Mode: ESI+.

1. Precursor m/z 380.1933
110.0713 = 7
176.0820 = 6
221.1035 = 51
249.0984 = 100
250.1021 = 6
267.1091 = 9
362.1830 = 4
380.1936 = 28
C17H26N5O5+; most likely C17H25N5O5 as [M+H]+. No structure assigned. Class: Polypeptides. (p = 0.87). Observed at 1.7 min.
Fragment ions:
  110.0713 C5H8N3+
  176.0820 C9H10N3O+
  221.1035 C10H13N4O2+ (loss of C7H13NO3)
  249.0984 C11H13N4O3+ (loss of C6H13NO2)
  267.1091 C11H15N4O4+ (loss of C6H11NO)
  362.1830 C17H24N5O4+ (loss of H2O)
  380.1936 C17H26N5O5+ (precursor)

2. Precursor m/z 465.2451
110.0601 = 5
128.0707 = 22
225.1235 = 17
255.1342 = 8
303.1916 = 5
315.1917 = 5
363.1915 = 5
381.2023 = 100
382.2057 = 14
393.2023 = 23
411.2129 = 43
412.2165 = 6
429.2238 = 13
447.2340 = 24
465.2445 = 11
Ranked ion formulas (unconfirmed): C20H37N2O10+ (score 0.70, explains 86%). If right, neutral C20H36N2O10, [M+H]+. Under C20H37N2O10+: fragments: 447.2340 C20H35N2O9+, 429.2238 C20H33N2O8+, 411.2129 C20H31N2O7+, 393.2023 C20H29N2O6+, 381.2023 C19H29N2O6+, 363.1915 C19H27N2O5+, 315.1917 C15H27N2O5+, 303.1916 C14H27N2O5+, 255.1342 C12H19N2O4+, 225.1235 C11H17N2O3+, 128.0707 C6H10NO2+, 110.0601 C6H8NO+. Losses from the precursor: H2O to 447.2340, 2 H2O to 429.2238, 3 H2O to 411.2129. Observed at 1.7 min.

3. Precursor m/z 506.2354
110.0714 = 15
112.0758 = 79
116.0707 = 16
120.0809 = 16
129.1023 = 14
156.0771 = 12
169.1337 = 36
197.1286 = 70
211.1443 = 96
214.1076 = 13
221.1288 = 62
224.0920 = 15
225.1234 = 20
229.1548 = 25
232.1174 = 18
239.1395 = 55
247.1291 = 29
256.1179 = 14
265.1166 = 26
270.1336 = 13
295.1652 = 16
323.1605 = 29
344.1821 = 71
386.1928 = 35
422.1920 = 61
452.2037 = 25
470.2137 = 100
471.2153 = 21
C21H36N3O11+; most likely C21H35N3O11 as [M+H]+. No structure assigned. (p = 0.89). Observed at 1.8 min.
Fragment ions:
  110.0714 C5H8N3+
  112.0758 C6H10NO+
  116.0707 C5H10NO2+
  120.0809 C8H10N+
  129.1023 C6H13N2O+
  156.0771 C6H10N3O2+
  169.1337 C9H17N2O+
  197.1286 C10H17N2O2+
  211.1443 C11H19N2O2+
  214.1076 C10H16NO4+
  221.1288 C12H17N2O2+
  224.0920 C11H14NO4+
  225.1234 C11H17N2O3+
  229.1548 C11H21N2O3+
  232.1174 C10H18NO5+
  239.1395 C12H19N2O3+
  247.1291 C10H19N2O5+
  256.1179 C12H18NO5+
  270.1336 C13H20NO5+
  295.1652 C15H23N2O4+
  323.1605 C16H23N2O5+ (loss of C5H13NO6)
  344.1821 C15H26N3O6+ (loss of C6H10O5)
  386.1928 C17H28N3O7+ (loss of C4H8O4)
  422.1920 C20H28N3O7+ (loss of CH8O4)
  452.2037 C21H30N3O8+ (loss of 3 H2O)
  470.2137 C21H32N3O9+ (loss of 2 H2O)

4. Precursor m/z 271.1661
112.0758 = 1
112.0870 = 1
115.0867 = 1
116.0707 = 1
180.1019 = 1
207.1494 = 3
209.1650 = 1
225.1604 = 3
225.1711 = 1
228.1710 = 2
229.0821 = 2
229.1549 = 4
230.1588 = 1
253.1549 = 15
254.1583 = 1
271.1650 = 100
C13H23N2O4+; most likely C13H22N2O4 as [M+H]+. No structure assigned. Class: Carboxylic acids and derivatives. A better scan would help confirm this. (p = 0.86). Observed at 1.8 min.
Fragment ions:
  112.0758 C6H10NO+ (loss of C7H13NO3)
  115.0867 C5H11N2O+ (loss of C8H12O3)
  116.0707 C5H10NO2+ (loss of C8H13NO2)
  180.1019 C10H14NO2+ (loss of C3H9NO2)
  207.1494 C12H19N2O+ (loss of CH2O2 + H2O)
  209.1650 C12H21N2O+ (loss of CH2O3)
  225.1604 C12H21N2O2+ (loss of CH2O2)
  229.1549 C11H21N2O3+ (loss of C2H2O)
  253.1549 C13H21N2O3+ (loss of H2O)
  271.1650 C13H23N2O4+ (precursor)

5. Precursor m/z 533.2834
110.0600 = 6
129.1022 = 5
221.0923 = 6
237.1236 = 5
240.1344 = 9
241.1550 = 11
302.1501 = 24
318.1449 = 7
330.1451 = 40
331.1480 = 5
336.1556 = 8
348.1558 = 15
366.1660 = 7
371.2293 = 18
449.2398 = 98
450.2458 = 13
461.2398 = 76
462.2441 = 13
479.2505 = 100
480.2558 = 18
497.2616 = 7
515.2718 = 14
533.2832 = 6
Ranked ion formulas (unconfirmed): C26H42N2NaO8+ (score 0.14, explains 96%). Losses from the precursor: H2O to 515.2718, 3 H2O to 479.2505, C6H10O5 to 371.2293. Small ions: 110.0600 C6H8NO+. Observed at 1.6 min.

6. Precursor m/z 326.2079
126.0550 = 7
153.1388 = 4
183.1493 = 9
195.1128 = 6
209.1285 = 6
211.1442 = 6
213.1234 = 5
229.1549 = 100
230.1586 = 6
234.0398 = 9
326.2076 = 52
Tentatively Pro-Pro-Ile, CCC(C)C(NC(=O)C1CCCN1C(=O)C1CCCN1)C(=O)O or a related isomer (C16H27N3O4, [M+H]+). Class: Polypeptides. (p = 0.50). Observed at 1.6 min.
Fragment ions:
  126.0550 C6H8NO2+
  153.1388 C9H17N2+ (loss of C7H11NO4)
  183.1493 C10H19N2O+ (loss of C6H9NO3)
  195.1128 C10H15N2O2+ (loss of C6H13NO2)
  209.1285 C11H17N2O2+ (loss of C5H11NO2)
  211.1442 C11H19N2O2+ (loss of C5H9NO2)
  213.1234 C10H17N2O3+ (loss of C6H11NO)
  229.1549 C11H21N2O3+ (loss of C5H7NO)
  326.2076 C16H28N3O4+ (precursor)
Ranked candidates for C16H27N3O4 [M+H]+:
  0.20 Pro-Ile-Pro, CCC(C)C(NC(=O)C1CCCN1)C(=O)N1CCCC1C(=O)O
  0.11 Pro-Pro-Ile, CCC(C)C(NC(=O)C1CCCN1C(=O)C1CCCN1)C(=O)O
  0.08 Pro-Leu-Pro, CC(C)CC(NC(=O)C1CCCN1)C(=O)N1CCCC1C(=O)O
  0.05 Pro-Pro-Leu, CC(C)CC(NC(=O)C1CCCN1C(=O)C1CCCN1)C(=O)O
  0.56 not listed

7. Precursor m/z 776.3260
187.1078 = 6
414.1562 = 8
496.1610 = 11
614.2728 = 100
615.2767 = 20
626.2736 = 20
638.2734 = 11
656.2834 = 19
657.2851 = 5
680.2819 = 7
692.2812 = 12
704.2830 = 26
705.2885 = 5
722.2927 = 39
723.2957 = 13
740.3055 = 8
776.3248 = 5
Losses from the precursor: 3 H2O to 722.2927, C6H10O5 to 614.2728. Observed at 1.7 min.

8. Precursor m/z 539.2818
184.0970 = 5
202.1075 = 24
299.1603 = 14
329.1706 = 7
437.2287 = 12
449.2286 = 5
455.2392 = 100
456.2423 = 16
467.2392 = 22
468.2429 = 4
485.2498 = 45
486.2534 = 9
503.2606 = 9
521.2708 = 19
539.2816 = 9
Losses from the precursor: H2O to 521.2708, 3 H2O to 485.2498. Observed at 1.9 min.

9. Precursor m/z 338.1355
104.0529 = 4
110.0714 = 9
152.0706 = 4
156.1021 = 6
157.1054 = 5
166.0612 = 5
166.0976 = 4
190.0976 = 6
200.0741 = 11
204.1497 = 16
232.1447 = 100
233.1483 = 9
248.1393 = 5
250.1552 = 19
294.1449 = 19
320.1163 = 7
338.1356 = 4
Ranked ion formulas (unconfirmed): C15H20N3O6+ (score 0.17, explains 75%). Losses from the precursor: CO2 to 294.1449. Small ions: 156.1021 C8H14NO2+, 110.0714 C5H8N3+. Observed at 1.9 min.

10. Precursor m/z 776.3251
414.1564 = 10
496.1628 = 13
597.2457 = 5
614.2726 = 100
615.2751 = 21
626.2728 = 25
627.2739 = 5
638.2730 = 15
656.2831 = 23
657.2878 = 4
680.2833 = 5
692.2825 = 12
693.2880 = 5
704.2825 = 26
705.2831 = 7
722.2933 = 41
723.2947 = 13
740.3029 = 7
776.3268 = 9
Losses from the precursor: 3 H2O to 722.2933, C6H10O5 to 614.2726. Observed at 1.6 min.

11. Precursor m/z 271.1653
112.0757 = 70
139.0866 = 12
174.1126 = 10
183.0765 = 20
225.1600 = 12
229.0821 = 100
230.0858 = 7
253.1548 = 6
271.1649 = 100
C13H23N2O4+; most likely C13H22N2O4 as [M+H]+. No structure assigned. (p = 0.98). Observed at 1.6 min.
Fragment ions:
  112.0757 C6H10NO+ (loss of C7H13NO3)
  139.0866 C7H11N2O+ (loss of C6H12O3)
  174.1126 C8H16NO3+ (loss of C5H7NO)
  183.0765 C8H11N2O3+ (loss of C5H12O)
  225.1600 C12H21N2O2+ (loss of CH2O2)
  253.1548 C13H21N2O3+ (loss of H2O)
  271.1649 C13H23N2O4+ (precursor)

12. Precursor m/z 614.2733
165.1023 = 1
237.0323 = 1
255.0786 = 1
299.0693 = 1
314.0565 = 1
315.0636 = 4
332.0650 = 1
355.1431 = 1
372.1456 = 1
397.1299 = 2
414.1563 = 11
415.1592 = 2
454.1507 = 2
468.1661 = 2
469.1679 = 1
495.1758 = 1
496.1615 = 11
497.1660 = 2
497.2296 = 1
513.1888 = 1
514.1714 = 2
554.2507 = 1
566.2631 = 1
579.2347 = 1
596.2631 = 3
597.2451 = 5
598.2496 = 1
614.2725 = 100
Ranked ion formulas (unconfirmed): C31H40N3O10+ (score 0.12, explains 92%). Losses from the precursor: H2O to 596.2631. Small ions: 165.1023 C9H13N2O+. Observed at 1.6 min.

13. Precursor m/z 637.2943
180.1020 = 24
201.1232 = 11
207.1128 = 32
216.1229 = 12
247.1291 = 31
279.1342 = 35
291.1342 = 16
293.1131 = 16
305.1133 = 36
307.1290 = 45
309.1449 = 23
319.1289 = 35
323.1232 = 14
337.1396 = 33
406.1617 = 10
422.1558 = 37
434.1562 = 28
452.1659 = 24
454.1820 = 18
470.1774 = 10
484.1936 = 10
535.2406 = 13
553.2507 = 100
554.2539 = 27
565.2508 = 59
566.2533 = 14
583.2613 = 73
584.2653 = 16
Losses from the precursor: 3 H2O to 583.2613. Observed at 1.8 min.

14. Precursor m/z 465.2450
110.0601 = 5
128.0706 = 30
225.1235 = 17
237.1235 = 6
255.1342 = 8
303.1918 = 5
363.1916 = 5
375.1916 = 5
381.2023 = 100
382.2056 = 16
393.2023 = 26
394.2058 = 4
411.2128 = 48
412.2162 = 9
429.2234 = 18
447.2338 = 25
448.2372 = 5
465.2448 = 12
Ranked ion formulas (unconfirmed): C20H37N2O10+ (score 0.77, explains 84%). If right, neutral C20H36N2O10, [M+H]+. Under C20H37N2O10+: assigned ions: 447.2338 C20H35N2O9+, 429.2234 C20H33N2O8+, 411.2128 C20H31N2O7+, 393.2023 C20H29N2O6+, 381.2023 C19H29N2O6+, 375.1916 C20H27N2O5+, 363.1916 C19H27N2O5+, 303.1918 C14H27N2O5+, 255.1342 C12H19N2O4+, 237.1235 C12H17N2O3+, 225.1235 C11H17N2O3+, 128.0706 C6H10NO2+, 110.0601 C6H8NO+. Losses from the precursor: H2O to 447.2338, 2 H2O to 429.2234, 3 H2O to 411.2128. Observed at 1.6 min.

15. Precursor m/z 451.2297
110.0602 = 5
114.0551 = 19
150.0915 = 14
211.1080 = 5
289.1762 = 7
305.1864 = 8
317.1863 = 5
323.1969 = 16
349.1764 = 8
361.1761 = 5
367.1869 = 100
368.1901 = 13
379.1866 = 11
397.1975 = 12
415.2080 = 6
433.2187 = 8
C19H35N2O10+; most likely C19H34N2O10 as [M+H]+. No structure assigned. (p = 0.81). Observed at 1.8 min.
Fragment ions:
  110.0602 C6H8NO+
  114.0551 C5H8NO2+
  150.0915 C9H12NO+
  211.1080 C10H15N2O3+
  289.1762 C13H25N2O5+ (loss of C6H10O5)
  305.1864 C17H25N2O3+ (loss of C2H10O7)
  317.1863 C18H25N2O3+ (loss of CH10O7)
  323.1969 C17H27N2O4+ (loss of C2H8O6)
  349.1764 C18H25N2O5+ (loss of CH10O5)
  361.1761 C19H25N2O5+ (loss of H10O5)
  367.1869 C18H27N2O6+ (loss of CH8O4)
  379.1866 C19H27N2O6+ (loss of H8O4)
  397.1975 C19H29N2O7+ (loss of 3 H2O)
  415.2080 C19H31N2O8+ (loss of 2 H2O)
  433.2187 C19H33N2O9+ (loss of H2O)

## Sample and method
Species: Actinobacteria bacterium OK006
MS platform: Q Exactive
Study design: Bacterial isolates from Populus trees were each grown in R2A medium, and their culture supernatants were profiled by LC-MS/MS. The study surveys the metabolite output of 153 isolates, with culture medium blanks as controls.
Material: culture supernatant
Medium: R2A
Extract: methanol-water (1:1)
Method: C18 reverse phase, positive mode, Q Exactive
Strain: Actinobacteria bacterium OK006
Data set: Populus trees 153 microbial isolates
Tags: Populus tree, Plant-microbiome
Accession: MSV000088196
